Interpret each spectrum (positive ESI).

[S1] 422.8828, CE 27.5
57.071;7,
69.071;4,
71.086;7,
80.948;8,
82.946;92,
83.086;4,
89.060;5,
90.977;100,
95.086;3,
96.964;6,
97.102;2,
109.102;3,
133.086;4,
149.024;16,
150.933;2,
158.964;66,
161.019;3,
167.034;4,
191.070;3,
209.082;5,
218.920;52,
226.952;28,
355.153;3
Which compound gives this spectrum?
Reads as inorganic or metal-containing ion. Confidence 0.80. The spectrum may be mixed. Observed at 1845 s.

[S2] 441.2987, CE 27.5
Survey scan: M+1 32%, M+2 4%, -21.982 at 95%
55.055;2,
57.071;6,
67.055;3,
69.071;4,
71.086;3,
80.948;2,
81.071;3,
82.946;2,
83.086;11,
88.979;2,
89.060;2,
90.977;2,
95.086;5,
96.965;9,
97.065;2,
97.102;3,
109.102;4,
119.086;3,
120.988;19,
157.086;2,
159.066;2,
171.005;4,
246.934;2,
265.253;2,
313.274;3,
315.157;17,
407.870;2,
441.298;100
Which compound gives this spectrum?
Tentative composition C26H42NaO4+. Observed at 1850 s.

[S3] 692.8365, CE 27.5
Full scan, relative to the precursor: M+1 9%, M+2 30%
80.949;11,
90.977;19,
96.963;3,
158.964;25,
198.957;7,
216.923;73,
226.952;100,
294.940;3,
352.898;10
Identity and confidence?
Reads as inorganic or metal-containing ion. Confidence 0.80. Observed at 1840 s.

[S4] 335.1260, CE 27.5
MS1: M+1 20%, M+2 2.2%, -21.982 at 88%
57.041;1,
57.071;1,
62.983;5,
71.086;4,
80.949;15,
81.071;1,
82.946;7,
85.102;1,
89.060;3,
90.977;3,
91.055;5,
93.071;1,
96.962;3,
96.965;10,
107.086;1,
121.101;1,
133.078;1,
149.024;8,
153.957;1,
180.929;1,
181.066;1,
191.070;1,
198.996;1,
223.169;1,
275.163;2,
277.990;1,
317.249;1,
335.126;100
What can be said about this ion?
Composition C19H20NaO4+; not identified further. This ion alone may not settle the call. Observed at 1838 s.

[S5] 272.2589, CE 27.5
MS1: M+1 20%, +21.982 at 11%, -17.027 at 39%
57.071;4 [C4H9+],
58.066;7 [C3H8N+],
62.061;1 [C2H8NO+],
69.071;1,
71.086;3 [C5H11+],
80.949;1,
81.071;1 [C6H9+],
83.050;1,
85.102;2 [C6H13+],
90.056;3 [C3H8NO2+],
90.977;1,
95.086;1 [C7H11+],
96.964;1,
97.102;1 [C7H13+],
99.045;1,
104.071;19 [C4H10NO2+],
123.117;1,
135.003;1,
136.006;2,
165.091;1,
178.903;2,
195.139;1,
219.139;1,
219.175;1,
237.185;1,
272.259;100 [precursor]
Identity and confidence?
Tentatively 2-(Dodecyldimethylammonio)acetate, CCCCCCCCCCCC[N+](C)(C)CC(=O)[O-] or a related isomer (C16H33NO2, [M+H]+). Likely class: Carboxylic acids and derivatives. Confidence 0.70. Observed at 1834 s.
Ranked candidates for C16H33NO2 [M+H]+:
- 0.70 2-(Dodecyldimethylammonio)acetate, CCCCCCCCCCCC[N+](C)(C)CC(=O)[O-]
- 0.30 none of these

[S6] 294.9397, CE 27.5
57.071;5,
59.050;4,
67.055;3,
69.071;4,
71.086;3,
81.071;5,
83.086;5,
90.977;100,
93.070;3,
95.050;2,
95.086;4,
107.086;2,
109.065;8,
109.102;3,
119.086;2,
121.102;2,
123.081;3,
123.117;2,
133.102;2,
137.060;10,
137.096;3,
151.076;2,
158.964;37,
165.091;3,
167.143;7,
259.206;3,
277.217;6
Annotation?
Reads as inorganic or metal-containing ion. This scan alone may not settle the call. Confidence 0.78. The spectrum may be mixed. Observed at 1844 s.

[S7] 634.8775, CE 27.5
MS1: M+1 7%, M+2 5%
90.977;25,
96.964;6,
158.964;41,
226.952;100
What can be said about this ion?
Reads as inorganic or metal-containing ion. Confidence 0.80. Observed at 1847 s.

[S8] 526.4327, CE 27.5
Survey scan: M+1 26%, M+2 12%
57.071;4,
69.071;4 [C5H9+],
71.086;5 [C5H11+],
80.949;10,
83.086;2,
85.102;4,
87.045;3,
89.060;83,
96.962;3,
96.965;13,
107.071;8 [C4H11O3+],
107.086;3,
120.988;2,
128.954;5,
133.086;100,
149.118;19,
177.112;18,
195.123;2,
196.865;4,
206.895;8,
216.923;5,
221.139;2,
227.128;2,
227.201;4,
297.738;2,
327.201;11,
426.720;2,
445.939;2
Annotation?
C27H60NO8+; most likely C27H56O8 as [M+NH4]+. No structure assigned. Likely class: Organooxygen compounds. Confidence 0.88. Observed at 1840 s.
Ranked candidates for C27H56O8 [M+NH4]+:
- 0.23 CCCCCCCCCCCCCOCCOCCOCCOCCOCCOCCOCCO
- 0.07 CC(C)CCCCCCCCCCOCCOCCOCCOCCOCCOCCOCCO
- 0.04 CCCCCCCCCCCC(C)OCCOCCOCCOCCOCCOCCOCCO (in silico)
- 0.66 none of these

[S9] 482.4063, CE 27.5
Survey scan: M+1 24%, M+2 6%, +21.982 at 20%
57.071;4 [C4H9+],
69.071;5 [C5H9+],
71.086;6 [C5H11+],
82.946;8,
83.086;3,
85.102;7 [C6H13+],
87.045;5 [C4H7O2+],
87.081;5 [C5H11O+],
89.060;95,
90.977;7,
95.086;3,
96.962;5,
96.966;9,
107.071;10 [C4H11O3+],
121.122;3,
133.086;100,
135.003;7,
149.118;17,
158.964;5,
159.083;2,
177.113;26,
195.123;5 [C8H19O5+],
218.920;6,
226.951;3,
227.200;2,
239.149;5 [C10H23O6+],
283.176;23 [C12H27O7+],
399.921;2
Annotation?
C25H56NO7+; most likely C25H52O7 as [M+NH4]+. No structure assigned. Likely class: Organooxygen compounds. Confidence 0.88. Observed at 1848 s.
Ranked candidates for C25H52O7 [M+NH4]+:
- 0.24 CCCCCCCCCCCCCOCCOCCOCCOCCOCCOCCO
- 0.08 CCCCCCCCCCCC(C)OCCOCCOCCOCCOCCOCCO (in silico)
- 0.68 none of these

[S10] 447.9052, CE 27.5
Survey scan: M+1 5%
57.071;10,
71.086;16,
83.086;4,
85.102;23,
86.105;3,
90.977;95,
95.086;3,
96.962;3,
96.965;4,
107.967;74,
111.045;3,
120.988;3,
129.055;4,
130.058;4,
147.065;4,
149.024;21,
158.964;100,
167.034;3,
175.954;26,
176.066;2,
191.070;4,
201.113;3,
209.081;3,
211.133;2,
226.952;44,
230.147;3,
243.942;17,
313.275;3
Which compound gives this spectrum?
Reads as inorganic or metal-containing ion. Confidence 0.80. Observed at 1850 s.

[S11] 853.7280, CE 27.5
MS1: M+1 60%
67.055;6 [C5H7+],
69.071;5 [C5H9+],
71.086;7 [C5H11+],
81.071;9 [C6H9+],
83.086;8 [C6H11+],
85.102;6 [C6H13+],
90.977;5,
94.859;4,
95.086;13 [C7H11+],
96.963;3,
97.102;7 [C7H13+],
109.102;8 [C8H13+],
121.102;3,
123.117;5,
135.117;3,
158.965;3,
226.952;3,
549.489;13,
551.505;5,
552.508;3,
571.471;16 [C35H64NaO4+],
575.504;12 [C35H68NaO4+],
577.521;7,
579.533;3 [C35H72NaO4+],
580.539;6,
597.487;12 [C37H66NaO4+],
599.499;6,
853.726;100 [precursor]
Annotation?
Tentative composition C53H98NaO6+. Observed at 1851 s.

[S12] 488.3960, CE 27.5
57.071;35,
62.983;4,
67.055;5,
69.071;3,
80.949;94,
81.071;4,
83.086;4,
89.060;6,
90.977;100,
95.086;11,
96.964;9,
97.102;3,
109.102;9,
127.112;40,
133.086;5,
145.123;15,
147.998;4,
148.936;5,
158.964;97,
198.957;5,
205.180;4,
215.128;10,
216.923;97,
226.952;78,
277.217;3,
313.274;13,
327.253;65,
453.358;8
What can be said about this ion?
Composition C27H54NO6+; not identified further. Much of the strong signal is not assigned to this ion. The spectrum may be mixed. Observed at 1837 s.

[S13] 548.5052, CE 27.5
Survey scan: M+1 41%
57.071;10 [C4H9+],
71.086;6 [C5H11+],
80.949;14,
81.071;5 [C6H9+],
82.946;15,
85.102;6 [C6H13+],
89.060;4,
90.977;16,
95.086;3,
96.963;4,
96.966;2,
107.050;81 [C7H7O+],
121.065;4,
133.086;2,
149.060;100 [C9H9O2+],
158.964;14,
163.112;14 [C11H15O+],
167.071;23 [C9H11O3+],
205.122;3,
208.891;6,
216.923;30,
218.920;26,
226.952;18,
227.128;11,
419.352;2
Annotation?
[M+NH4]+ of C35H62O3; probably Irganox 1076, CCCCCCCCCCCCCCCCCCOC(=O)CCc1cc(C(C)(C)C)c(O)c(C(C)(C)C)c1 or a near isomer. Likely class: Fatty Acyls. Confidence 0.81. Observed at 1850 s.
Ranked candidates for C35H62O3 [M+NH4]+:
- 0.81 Irganox 1076, CCCCCCCCCCCCCCCCCCOC(=O)CCc1cc(C(C)(C)C)c(O)c(C(C)(C)C)c1
- 0.19 none of these

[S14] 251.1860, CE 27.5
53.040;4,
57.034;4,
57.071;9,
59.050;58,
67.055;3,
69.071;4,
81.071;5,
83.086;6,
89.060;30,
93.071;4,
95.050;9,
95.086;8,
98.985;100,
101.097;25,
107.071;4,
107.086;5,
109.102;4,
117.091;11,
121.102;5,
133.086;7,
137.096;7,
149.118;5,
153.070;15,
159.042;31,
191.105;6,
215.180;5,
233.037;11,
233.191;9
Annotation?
C12H27O5+; most likely C12H26O5 as [M+H]+. No structure assigned. The spectrum may be mixed. Observed at 1836 s.

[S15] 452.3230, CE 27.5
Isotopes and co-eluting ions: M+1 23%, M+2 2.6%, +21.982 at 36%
55.055;3,
57.071;12 [C4H9+ (piece *CCCC)],
71.086;5 [C5H11+],
73.066;4,
83.086;5 [C6H11+],
89.060;100 [C4H9O2+],
101.097;10 [C6H13O+ (piece *CCOCCCC)],
107.071;19 [C4H11O3+],
111.044;12 [C6H7O2+],
120.988;11,
121.123;4,
133.086;53 [C6H13O3+],
145.123;63 [C8H17O2+ (piece *CCOCCOCCCC)],
149.118;22,
151.097;6 [C6H15O4+],
155.071;68 [C8H11O3+],
157.086;15 [C8H13O3+],
163.133;87 [C8H19O3+ (piece *OCCOCCOCCCC)],
173.081;13 [C8H13O4+],
177.112;6 [C8H17O4+],
195.123;5 [C8H19O5+],
217.108;24 [C10H17O5+],
223.191;3,
239.149;27 [C10H23O6+],
255.159;14,
261.134;10,
273.170;4,
317.196;21
Identity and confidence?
[M+NH4]+ of C22H42O8, probably Bis[2-(2-butoxyethoxy)ethyl] hexandioate, CCCCOCCOCCOC(=O)CCCCC(=O)OCCOCCOCCCC. Confidence 0.72. Observed at 1838 s.
Ranked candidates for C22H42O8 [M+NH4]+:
- 0.72 Bis[2-(2-butoxyethoxy)ethyl] hexandioate, CCCCOCCOCCOC(=O)CCCCC(=O)OCCOCCOCCCC
- 0.28 none of these

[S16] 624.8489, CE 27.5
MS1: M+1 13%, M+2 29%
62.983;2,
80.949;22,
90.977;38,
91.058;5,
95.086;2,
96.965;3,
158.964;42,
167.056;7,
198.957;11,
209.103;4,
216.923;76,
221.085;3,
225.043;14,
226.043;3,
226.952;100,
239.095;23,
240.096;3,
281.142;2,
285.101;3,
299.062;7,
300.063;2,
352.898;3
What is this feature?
Reads as inorganic or metal-containing ion. Confidence 0.80. Observed at 1844 s.

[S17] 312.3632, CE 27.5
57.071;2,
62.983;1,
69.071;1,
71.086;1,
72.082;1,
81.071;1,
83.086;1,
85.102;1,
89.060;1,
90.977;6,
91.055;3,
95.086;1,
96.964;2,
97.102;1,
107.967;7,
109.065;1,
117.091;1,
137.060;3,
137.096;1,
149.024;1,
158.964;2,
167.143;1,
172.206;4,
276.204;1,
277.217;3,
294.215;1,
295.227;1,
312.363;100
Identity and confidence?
Tentative composition C21H46N+. This spectrum alone may not be enough to confirm it. The spectrum may be mixed. Observed at 1840 s.

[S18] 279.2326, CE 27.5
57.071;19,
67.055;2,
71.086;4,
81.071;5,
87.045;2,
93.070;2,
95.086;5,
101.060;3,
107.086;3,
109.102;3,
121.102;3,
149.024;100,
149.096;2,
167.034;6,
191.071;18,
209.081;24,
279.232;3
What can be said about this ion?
Composition C18H31O2+; not identified further. This scan alone may not settle the call. Much of the strong signal is not assigned to this ion. The spectrum may be mixed. Observed at 1844 s.

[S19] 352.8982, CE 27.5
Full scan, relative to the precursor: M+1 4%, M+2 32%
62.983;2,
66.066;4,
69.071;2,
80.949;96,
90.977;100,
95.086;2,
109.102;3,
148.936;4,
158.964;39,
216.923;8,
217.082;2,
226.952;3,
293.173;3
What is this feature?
Reads as inorganic or metal-containing ion. Confidence 0.80. Observed at 1846 s.

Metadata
Organism or sample type: Homo sapiens
MS platform: Thermo Q Exactive Orbitrap
Clinical group: healthy
Material: adipose tissue
Extract: hexane phase (neutral lipids)
Run details: chromatography: Reversed phase; Thermo Accucore C18 (150 x 2.1mm,2.6um); extraction phase: HEX; sample source: Gluteal WAT
Title: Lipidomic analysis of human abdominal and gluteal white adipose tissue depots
